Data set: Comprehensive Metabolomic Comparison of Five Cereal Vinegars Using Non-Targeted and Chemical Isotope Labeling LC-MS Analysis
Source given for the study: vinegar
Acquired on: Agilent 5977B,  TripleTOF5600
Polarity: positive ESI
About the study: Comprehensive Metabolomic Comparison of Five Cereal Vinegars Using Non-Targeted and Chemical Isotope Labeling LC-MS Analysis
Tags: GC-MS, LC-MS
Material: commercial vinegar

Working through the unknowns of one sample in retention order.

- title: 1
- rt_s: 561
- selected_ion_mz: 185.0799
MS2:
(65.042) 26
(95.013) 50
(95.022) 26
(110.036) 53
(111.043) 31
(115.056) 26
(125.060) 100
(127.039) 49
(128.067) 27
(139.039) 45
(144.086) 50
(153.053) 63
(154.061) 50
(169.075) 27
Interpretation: Neutral losses: CH4O to 153.053, C2H6O to 139.039, C2H4O2 to 125.060. Tentatively 3,4,5-Trimethoxyphenol, COc1cc(O)cc(OC)c1OC (C9H12O4, [M+H]+).

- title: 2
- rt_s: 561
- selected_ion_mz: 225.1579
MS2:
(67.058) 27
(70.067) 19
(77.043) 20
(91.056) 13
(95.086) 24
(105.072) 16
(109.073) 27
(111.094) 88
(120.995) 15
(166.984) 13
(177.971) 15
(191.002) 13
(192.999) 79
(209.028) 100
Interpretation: Unknown.

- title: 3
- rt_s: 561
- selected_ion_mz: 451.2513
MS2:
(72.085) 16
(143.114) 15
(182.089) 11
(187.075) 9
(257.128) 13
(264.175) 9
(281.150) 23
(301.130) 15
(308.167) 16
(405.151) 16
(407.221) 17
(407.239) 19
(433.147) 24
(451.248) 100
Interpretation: Unknown.

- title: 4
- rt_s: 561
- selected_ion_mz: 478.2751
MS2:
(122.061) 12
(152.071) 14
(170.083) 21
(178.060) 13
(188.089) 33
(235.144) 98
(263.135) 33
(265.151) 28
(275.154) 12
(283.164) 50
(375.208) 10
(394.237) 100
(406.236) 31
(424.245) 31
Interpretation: Neutral losses: 3 H2O to 424.245. Fragments with one fitting formula: 122.061 C7H8NO+.

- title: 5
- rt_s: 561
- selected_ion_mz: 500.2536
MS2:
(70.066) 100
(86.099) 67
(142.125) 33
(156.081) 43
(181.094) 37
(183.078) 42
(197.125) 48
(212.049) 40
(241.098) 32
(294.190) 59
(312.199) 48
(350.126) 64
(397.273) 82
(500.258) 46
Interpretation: Fragments with one fitting formula: 156.081 C11H10N+, 70.066 C4H8N+.

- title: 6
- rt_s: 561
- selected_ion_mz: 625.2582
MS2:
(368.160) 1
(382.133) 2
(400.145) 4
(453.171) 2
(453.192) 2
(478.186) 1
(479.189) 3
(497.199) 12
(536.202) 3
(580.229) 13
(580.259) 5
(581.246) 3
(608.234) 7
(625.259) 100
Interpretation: Neutral losses: NH3 to 608.234. Formula candidates: C36H38ClN4O4+ (score 0.12, explains 94%).

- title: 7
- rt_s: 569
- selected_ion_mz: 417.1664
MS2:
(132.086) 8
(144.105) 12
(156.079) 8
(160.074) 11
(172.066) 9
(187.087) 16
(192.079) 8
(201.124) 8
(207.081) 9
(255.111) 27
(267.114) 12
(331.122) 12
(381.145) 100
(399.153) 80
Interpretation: Neutral losses: 2 H2O to 381.145. Tentative composition C21H25N2O7+.

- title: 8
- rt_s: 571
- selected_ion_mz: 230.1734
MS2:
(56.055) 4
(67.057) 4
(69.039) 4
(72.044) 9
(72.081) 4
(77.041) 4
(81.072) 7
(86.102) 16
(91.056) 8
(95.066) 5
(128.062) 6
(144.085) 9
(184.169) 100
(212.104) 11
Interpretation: Neutral losses: CH2O2 to 184.169. Fragments with one fitting formula: 72.044 C3H6NO+. Formula candidates: C12H24NO3+ (score 0.60, explains 39%). If right, neutral C12H23NO3, [M+H]+.
